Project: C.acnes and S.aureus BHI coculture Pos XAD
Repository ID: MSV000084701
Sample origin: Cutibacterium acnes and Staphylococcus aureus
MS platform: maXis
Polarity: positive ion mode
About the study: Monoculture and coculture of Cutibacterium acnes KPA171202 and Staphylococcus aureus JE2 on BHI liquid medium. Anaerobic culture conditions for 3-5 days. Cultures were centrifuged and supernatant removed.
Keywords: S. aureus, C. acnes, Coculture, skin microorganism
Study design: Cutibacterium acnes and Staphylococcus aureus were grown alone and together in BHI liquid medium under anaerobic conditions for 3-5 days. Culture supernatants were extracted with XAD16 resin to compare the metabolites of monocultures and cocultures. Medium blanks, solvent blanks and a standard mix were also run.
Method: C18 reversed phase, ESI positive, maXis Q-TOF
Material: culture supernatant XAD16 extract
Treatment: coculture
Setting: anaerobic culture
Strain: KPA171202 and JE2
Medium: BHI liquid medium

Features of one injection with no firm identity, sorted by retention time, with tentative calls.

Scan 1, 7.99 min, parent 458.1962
- Very strong [60-100%]: 229.154 [C11H21N2O3+]
- Medium [5-25%]: 154.049 [C7H8NO3+], 183.150, 202.054 [C11H10N2S+•], 213.064 [C12H9N2O2+], 225.118, 230.157, 243.108, 282.089 [C12H16N3O3S+ loss of C8H16O4]
- Weak [0-5%]: 120.080, 126.055 [C6H8NO2+], 144.068, 169.057, 170.057, 185.064, 214.067 [C13H12NS+], 223.153 [C10H23O5+], 285.250
Interpretation: Tentative composition C20H32N3O7S+.

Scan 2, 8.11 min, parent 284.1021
- Very strong [60-100%]: 185.069 [C11H9N2O+ loss of C4H5NO2]
- Strong [25-60%]: 238.097
- Medium [5-25%]: 167.058 [C11H7N2+ loss of C4H7NO3], 168.062, 186.071, 213.063 [C12H9N2O2+ loss of C3H5NO]
- Weak [0-5%]: 130.066, 134.108, 139.112, 194.113, 195.056, 207.153, 214.065, 219.146, 220.106
Interpretation: Likely formula C15H13N3O3 ([M+H]+, ion C15H14N3O3+). A better scan would help confirm this.
Possible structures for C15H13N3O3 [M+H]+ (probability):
- 2-(9H-pyrido[3,4-b]indole-3-carbonylamino)propanoic acid, CC(NC(=O)c1cc2c(cn1)[nH]c1ccccc12)C(=O)O, p=0.26
- CC(NC(=O)c1nccc2c1[nH]c1ccccc12)C(=O)O (in silico), p=0.13
- not listed, p=0.61

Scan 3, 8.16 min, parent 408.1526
- Very strong [60-100%]: 170.059 [C11H8NO+]
- Medium [5-25%]: 169.076 [C11H9N2+], 171.066 [C11H9NO+•], 215.082
- Weak [0-5%]: 111.079, 120.082, 130.060, 137.014, 142.061 [C5H8N3O2+], 171.048, 247.092, 269.148, 277.112, 326.161
Interpretation: Likely formula C22H21N3O5 ([M+H]+, ion C22H22N3O5+).

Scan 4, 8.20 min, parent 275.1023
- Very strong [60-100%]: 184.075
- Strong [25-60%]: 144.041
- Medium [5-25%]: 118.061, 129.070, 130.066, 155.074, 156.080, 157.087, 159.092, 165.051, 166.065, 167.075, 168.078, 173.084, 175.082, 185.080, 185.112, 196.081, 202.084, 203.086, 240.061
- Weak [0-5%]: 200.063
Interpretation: Formula candidates: C14H15N2O4+ (60% of fragment height). If right, neutral C14H14N2O4, [M+H]+. If C14H15N2O4+: assigned ions: 202.084 C12H12NO2+, 184.075 C12H10NO+, 166.065 C12H8N+, 156.080 C11H10N+, 129.070 C10H9+. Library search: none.

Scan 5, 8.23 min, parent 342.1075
- Very strong [60-100%]: 199.086 [C12H11N2O+ loss of C5H5NO4]
- Strong [25-60%]: 227.079 [C13H11N2O2+ loss of C4H5NO3]
- Medium [5-25%]: 175.109, 179.111, 181.079, 199.055, 200.088, 273.083
- Weak [0-5%]: 114.057, 115.050 [C4H7N2O2+], 127.108, 142.064 [C10H8N+], 146.029, 154.060 [C6H8N3O2+ loss of C11H8O3], 155.067, 159.014, 198.088, 209.078, 210.085 [C9H12N3O3+ loss of C8H4O2], 221.185, 251.133
Interpretation: Likely formula C17H15N3O5 ([M+H]+, ion C17H16N3O5+). A better scan would help confirm this.
Possible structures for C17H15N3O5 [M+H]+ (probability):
- Cc1nc(C(=O)NC(CC(=O)O)C(=O)O)cc2c1[nH]c1ccccc12 (in silico), p=0.14
- not listed, p=0.86

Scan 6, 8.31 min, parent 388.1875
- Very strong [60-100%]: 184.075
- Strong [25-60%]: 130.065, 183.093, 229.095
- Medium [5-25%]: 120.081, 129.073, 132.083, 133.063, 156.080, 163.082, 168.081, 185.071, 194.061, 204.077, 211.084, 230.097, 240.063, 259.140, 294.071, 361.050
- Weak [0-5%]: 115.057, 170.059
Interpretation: Small ions: 156.080 C11H10N+, 120.081 C8H10N+. Formula: undetermined. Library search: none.

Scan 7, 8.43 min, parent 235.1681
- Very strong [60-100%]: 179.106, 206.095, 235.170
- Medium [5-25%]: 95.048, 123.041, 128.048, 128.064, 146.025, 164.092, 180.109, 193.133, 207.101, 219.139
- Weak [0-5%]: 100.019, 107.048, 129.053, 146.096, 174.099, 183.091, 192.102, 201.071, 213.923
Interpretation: Formula: undetermined. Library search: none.

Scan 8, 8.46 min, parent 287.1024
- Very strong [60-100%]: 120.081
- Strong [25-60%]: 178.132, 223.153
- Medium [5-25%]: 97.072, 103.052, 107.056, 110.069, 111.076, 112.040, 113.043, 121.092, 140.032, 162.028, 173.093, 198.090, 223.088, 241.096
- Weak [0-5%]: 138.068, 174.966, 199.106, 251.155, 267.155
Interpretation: Precursor loses CH2O2 to 241.096. Small ions: 140.032 C6H6NO3+, 120.081 C8H10N+. Possible markers: 120.081 (phenylalanine immonium). Formula: undetermined. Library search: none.

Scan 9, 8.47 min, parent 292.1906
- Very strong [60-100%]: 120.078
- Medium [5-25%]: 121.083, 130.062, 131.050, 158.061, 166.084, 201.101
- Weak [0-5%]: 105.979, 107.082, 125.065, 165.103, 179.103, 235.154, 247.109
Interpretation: Composition C17H26NO3+; not identified further. A better scan would help confirm this.

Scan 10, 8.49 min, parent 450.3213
- Very strong [60-100%]: 201.161 [C15H21+], 321.255 [C24H33+ loss of C2H11NO5], 339.266 [C24H35O+ loss of C2H9NO4], 414.301
- Strong [25-60%]: 121.100 [C9H13+], 147.115 [C11H15+], 158.079 [C7H12NO3+], 177.125 [C12H17O+], 185.130 [C14H17+], 189.161 [C14H21+], 211.147 [C16H19+], 215.177 [C16H23+], 322.257
- Medium [5-25%]: 107.084, 149.130, 159.116 [C12H15+], 161.130, 163.110 [C11H15O+], 175.150, 199.146 [C15H19+], 340.271, 415.299
Interpretation: Composition C26H44NO5+; not identified further. Likely class: Steroids and steroid derivatives.

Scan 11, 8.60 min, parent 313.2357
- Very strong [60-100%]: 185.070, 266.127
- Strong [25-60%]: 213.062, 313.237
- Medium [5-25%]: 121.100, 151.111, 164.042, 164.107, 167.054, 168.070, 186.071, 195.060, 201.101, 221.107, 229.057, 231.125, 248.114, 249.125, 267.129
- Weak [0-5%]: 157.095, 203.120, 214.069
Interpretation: Small ions: 151.111 C10H15O+, 121.100 C9H13+. Formula: undetermined. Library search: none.

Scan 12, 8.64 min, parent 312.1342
- Very strong [60-100%]: 185.070 [C11H9N2O+ loss of C6H9NO2], 266.129
- Strong [25-60%]: 167.060 [C11H7N2+ loss of C6H11NO3], 213.063, 248.117 [C16H14N3+ loss of CH2O2 + H2O]
- Medium [5-25%]: 120.072, 140.045 [C5H6N3O2+ loss of C12H12O], 181.077, 186.073, 229.055, 263.231, 267.134, 268.150, 294.111
- Weak [0-5%]: 151.032, 196.060, 204.119, 207.088, 221.067, 231.196, 253.232, 267.076
Interpretation: Likely formula C17H17N3O3 ([M+H]+, ion C17H18N3O3+). A better scan would help confirm this.
Possible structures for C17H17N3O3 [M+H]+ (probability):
- CC(C)C(NC(=O)c1cc2c(cn1)[nH]c1ccccc12)C(=O)O, p=0.28
- CC(C)C(NC(=O)c1nccc2c1[nH]c1ccccc12)C(=O)O (in silico), p=0.08
- not listed, p=0.64

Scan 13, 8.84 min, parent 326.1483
- Very strong [60-100%]: 185.069 [C11H9N2O+ loss of C7H11NO2]
- Strong [25-60%]: 213.066, 280.144 [C17H18N3O+ loss of CH2O2]
- Medium [5-25%]: 167.059 [C11H7N2+ loss of C7H13NO3], 171.013, 186.071, 214.068, 281.145
- Weak [0-5%]: 168.064, 237.104, 303.181
Interpretation: Likely formula C18H19N3O3 ([M+H]+, ion C18H20N3O3+). A better scan would help confirm this.
Possible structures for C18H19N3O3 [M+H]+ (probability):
- CCC(C)C(NC(=O)c1cc2c(cn1)[nH]c1ccccc12)C(=O)O, p=0.09
- CCC(C)C(NC(=O)c1nccc2c1[nH]c1ccccc12)C(=O)O (in silico), p=0.08
- CC(C)CC(NC(=O)c1cc2c(cn1)[nH]c1ccccc12)C(=O)O, p=0.04
- not listed, p=0.79

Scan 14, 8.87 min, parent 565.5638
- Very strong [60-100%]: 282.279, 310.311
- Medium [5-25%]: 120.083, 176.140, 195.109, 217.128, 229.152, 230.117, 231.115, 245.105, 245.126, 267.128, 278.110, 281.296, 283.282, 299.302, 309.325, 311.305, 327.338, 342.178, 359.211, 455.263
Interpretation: Composition C36H73N2O2+; not identified further. A better scan would help confirm this.

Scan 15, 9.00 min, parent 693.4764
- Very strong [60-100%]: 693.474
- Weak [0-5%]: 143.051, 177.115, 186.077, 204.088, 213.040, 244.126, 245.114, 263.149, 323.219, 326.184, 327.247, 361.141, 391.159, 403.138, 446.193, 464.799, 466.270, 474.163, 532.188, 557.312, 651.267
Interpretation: Tentative composition C34H70NaO12+. Another ion of the same compound would help confirm this.
